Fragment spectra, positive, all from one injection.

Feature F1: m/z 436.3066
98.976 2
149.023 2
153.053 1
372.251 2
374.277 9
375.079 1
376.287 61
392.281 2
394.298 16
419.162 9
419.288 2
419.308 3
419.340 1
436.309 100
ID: Neutral losses: C2H2O to 394.298, C2H4O2 to 376.287. Ranked ion formulas (unconfirmed): C25H42NO5+ (45% of fragment height). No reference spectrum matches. Elutes at 279 s.

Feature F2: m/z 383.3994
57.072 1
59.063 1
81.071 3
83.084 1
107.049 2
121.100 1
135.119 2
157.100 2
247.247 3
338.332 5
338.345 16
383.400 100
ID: The ion is C24H51N2O+. This scan alone may not settle the call. Elutes at 277 s.

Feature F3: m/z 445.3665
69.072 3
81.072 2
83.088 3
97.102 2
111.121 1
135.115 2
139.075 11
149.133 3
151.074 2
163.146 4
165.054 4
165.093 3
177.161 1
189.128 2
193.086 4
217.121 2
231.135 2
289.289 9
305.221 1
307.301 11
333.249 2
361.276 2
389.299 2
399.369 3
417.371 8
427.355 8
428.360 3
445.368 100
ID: The ion is C29H49O3+. This scan alone may not settle the call. Elutes at 311 s.

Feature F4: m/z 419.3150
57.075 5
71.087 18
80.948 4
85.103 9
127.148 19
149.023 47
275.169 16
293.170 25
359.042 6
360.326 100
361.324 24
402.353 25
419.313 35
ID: The ion is C26H43O4+. This scan alone may not settle the call. Elutes at 277 s.

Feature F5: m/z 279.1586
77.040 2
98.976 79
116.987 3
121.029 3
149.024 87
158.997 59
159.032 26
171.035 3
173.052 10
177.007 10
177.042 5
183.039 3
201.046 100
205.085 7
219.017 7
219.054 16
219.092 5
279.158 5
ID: Probably not a sample metabolite as such: calcium adduct ion, CaC10H27N2O4+. Elutes at 254 s.

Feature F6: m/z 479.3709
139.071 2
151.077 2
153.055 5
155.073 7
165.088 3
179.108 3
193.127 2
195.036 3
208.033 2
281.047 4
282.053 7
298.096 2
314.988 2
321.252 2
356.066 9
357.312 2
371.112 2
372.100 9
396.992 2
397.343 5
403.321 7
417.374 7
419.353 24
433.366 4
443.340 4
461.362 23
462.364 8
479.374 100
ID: Tentative composition C29H51O5+. This scan alone may not settle the call. Elutes at 269 s.

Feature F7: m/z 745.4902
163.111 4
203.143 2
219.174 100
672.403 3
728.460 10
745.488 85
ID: Tentatively CC(C)(C)c1cc(Cn2c(=O)n(Cc3cc(C(C)(C)C)c(O)c(C(C)(C)C)c3)c(=O)n(Cc3cc(C(C)(C)C)c(O)c(C(C)(C)C)c3)c2=O)ccc1O (C44H61N3O6, [M+NH4]+). Likely class: Benzene and substituted derivatives. Elutes at 260 s.
Chance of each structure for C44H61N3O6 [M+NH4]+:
  CC(C)(C)c1cc(Cn2c(=O)n(Cc3cc(C(C)(C)C)c(O)c(C(C)(C)C)c3)c(=O)n(Cc3cc(C(C)(C)C)c(O)c(C(C)(C)C)c3)c2=O)ccc1O 67%
  something else 33%
Annotated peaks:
  m/z 745.488 precursor
  m/z 219.174 C15H23O+

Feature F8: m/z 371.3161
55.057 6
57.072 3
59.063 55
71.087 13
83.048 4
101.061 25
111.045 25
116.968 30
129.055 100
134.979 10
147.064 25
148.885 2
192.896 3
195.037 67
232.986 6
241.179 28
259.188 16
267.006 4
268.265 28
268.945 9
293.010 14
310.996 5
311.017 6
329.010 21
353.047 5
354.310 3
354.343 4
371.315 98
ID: The ion is C22H43O4+. This scan alone may not settle the call. Elutes at 259 s.

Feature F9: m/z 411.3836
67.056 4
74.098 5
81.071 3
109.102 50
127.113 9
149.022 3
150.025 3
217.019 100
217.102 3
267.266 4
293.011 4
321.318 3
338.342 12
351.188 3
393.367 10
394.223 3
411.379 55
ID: Fragments with one fitting formula: 127.113 C8H15O+, 109.102 C8H13+. No formula scored well. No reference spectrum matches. Elutes at 279 s.

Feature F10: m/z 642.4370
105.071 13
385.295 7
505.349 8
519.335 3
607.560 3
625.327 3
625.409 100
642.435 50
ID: Tentative composition C38H60NO7+. Elutes at 306 s.
Chance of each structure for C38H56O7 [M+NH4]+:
  CCCCCCCCCCCCCCCC(=O)OCC(O)C1OC(c2ccc(C)cc2)OC2COC(c3ccc(C)cc3)OC21 (in silico) 10%
  something else 90%
Annotated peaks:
  m/z 642.435 precursor
  m/z 625.409 C38H57O7+ (NH3 lost)
  m/z 385.295 C22H41O5+
  m/z 105.071 C8H9+

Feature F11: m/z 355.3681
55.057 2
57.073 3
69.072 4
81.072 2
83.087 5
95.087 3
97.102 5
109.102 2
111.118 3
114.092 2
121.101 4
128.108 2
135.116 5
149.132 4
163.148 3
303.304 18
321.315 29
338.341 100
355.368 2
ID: Tentative composition C22H47N2O+. Elutes at 277 s.
Annotated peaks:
  m/z 355.368 precursor
  m/z 338.341 C22H44NO+ (NH3 lost)
  m/z 149.132 C11H17+
  m/z 135.116 C10H15+
  m/z 97.102 C7H13+

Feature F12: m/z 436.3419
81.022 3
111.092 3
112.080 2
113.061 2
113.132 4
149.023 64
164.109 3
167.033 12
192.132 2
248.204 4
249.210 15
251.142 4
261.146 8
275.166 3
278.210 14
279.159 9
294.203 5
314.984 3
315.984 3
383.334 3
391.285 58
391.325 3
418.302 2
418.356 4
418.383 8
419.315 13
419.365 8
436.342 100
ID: The ion is C26H46NO4+. This scan alone may not settle the call. Elutes at 255 s.
Annotated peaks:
  m/z 436.342 precursor
  m/z 419.315 C26H43O4+ (NH3 lost)
  m/z 391.285 C24H39O4+ (C2H7N lost)
  m/z 279.159 C16H23O4+
  m/z 249.210 C16H27NO+•
  m/z 167.033 C8H7O4+
  m/z 149.023 C8H5O3+
  m/z 113.132 C8H17+

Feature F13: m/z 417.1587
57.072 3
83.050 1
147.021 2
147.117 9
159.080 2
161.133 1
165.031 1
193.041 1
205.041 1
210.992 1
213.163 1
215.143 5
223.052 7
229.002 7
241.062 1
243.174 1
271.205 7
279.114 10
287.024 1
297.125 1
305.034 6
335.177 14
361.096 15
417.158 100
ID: Likely CC(C)(C)c1ccc(OP2OCC3(COP(O)OC3)CO2)c(C(C)(C)C)c1 (C19H30O6P2, [M+H]+). Likely class: Benzene and substituted derivatives. Elutes at 283 s.
Chance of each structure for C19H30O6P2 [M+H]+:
  CC(C)(C)c1ccc(OP2OCC3(COP(O)OC3)CO2)c(C(C)(C)C)c1 79%
  something else 21%
Annotated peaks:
  m/z 417.158 precursor
  m/z 361.096 C15H23O6P2+ (C4H8 lost)
  m/z 335.177 C19H28O3P+ (H3O3P lost)
  m/z 305.034 C11H15O6P2+
  m/z 279.114 C8H25O6P2+
  m/z 243.174 C17H23O+
  m/z 229.002 C5H11O6P2+ (piece *OP1OCC2(COP(O)OC2)CO1)
  m/z 223.052 C11H12O3P+
  m/z 215.143 C15H19O+
  m/z 213.163 C16H21+
  m/z 210.992 C5H9O5P2+ (piece *P1OCC2(CO1)COP(O)OC2)
  m/z 161.133 C12H17+
  m/z 159.080 C11H11O+
  m/z 147.117 C11H15+
  m/z 147.021 C5H8O3P+
  m/z 83.050 C5H7O+

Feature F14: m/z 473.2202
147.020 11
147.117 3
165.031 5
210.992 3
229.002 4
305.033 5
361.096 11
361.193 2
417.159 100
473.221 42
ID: Neutral losses: C4H8 to 417.159. Ranked ion formulas (unconfirmed): C23H39O6P2+ (97% of fragment height). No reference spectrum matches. Elutes at 285 s.

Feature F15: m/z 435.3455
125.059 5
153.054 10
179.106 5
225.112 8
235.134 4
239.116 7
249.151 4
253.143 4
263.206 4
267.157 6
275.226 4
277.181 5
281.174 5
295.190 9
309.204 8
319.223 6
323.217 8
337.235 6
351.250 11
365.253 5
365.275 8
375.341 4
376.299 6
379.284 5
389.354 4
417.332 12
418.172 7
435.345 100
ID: Neutral losses: C4H8 to 379.284. No formula scored well. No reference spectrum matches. Elutes at 278 s.

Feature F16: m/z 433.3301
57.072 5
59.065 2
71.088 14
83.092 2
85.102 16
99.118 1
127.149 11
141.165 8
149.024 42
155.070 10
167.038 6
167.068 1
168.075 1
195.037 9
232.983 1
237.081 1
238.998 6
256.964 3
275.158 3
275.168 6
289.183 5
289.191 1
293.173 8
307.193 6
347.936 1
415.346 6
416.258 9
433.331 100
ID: The ion is C27H45O4+. This scan alone may not settle the call. Elutes at 307 s.

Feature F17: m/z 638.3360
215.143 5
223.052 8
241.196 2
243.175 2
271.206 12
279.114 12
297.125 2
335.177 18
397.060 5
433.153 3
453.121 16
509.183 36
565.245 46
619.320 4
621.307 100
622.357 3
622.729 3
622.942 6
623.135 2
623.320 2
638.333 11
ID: The ion is C33H54NO7P2+. Another ion of the same compound would help confirm this. Elutes at 288 s.

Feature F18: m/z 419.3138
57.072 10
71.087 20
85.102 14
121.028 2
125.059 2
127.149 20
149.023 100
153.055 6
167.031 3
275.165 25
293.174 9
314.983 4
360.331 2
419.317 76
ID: [M+H]+ of C26H42O4; a weak lead is Diisononyl phthalate, CC(C)CCCCCCOC(=O)c1ccccc1C(=O)OCCCCCCC(C)C or something close to it. Likely class: Benzene and substituted derivatives. Elutes at 303 s.
Chance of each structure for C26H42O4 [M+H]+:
  Diisononyl phthalate, CC(C)CCCCCCOC(=O)c1ccccc1C(=O)OCCCCCCC(C)C 60%
  Bis(3,5,5-trimethylhexyl) phthalate, CC(CCOC(=O)c1ccccc1C(=O)OCCC(C)CC(C)(C)C)CC(C)(C)C 8%
  something else 32%
Annotated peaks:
  m/z 419.317 precursor
  m/z 293.174 C17H25O4+
  m/z 275.165 C17H23O3+
  m/z 153.055 C8H9O3+
  m/z 149.023 C8H5O3+
  m/z 127.149 C9H19+
  m/z 85.102 C6H13+

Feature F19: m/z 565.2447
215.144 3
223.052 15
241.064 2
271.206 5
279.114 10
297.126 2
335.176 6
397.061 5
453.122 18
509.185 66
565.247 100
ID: Tentative composition C29H43O7P2+. Elutes at 292 s.
Annotated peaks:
  m/z 565.247 precursor
  m/z 509.185 C25H35O7P2+ (C4H8 lost)
  m/z 453.122 C21H27O7P2+
  m/z 397.061 C17H19O7P2+
  m/z 279.114 C15H20O3P+
  m/z 271.206 C19H27O+
  m/z 223.052 C11H12O3P+
  m/z 215.144 C15H19O+

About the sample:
Organism: Homo sapiens
Study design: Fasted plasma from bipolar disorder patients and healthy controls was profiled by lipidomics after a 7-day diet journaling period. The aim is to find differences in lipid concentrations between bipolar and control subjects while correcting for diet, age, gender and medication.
Material: fasted plasma
Method: positive mode QTOF
Clinical group: bipolar disorder (type I)
Data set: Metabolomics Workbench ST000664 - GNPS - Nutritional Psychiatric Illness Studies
